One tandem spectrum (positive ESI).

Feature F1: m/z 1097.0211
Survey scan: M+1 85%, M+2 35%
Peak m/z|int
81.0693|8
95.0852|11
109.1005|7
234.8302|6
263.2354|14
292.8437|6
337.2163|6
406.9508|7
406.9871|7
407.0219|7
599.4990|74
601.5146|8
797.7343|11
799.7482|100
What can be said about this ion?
Ion formula probably C71H134NO6+. Elutes at 16.9 min. Collision energy 27.
Fragment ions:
- 799.7482 C53H99O4+
- 797.7343 C53H97O4+
- 263.2354 C18H31O+
- 109.1005 C8H13+
- 95.0852 C7H11+
- 81.0693 C6H9+

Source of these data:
Source: Helicoverpa armigera
Mass spectrometer: Thermo Fusion Tribrid Orbitrap
Sample: treatment: artificial diet (control); material: whole larvae; time: early response (0.5-6 h); method: positive mode; medium: artificial diet; sample source: Early
Title: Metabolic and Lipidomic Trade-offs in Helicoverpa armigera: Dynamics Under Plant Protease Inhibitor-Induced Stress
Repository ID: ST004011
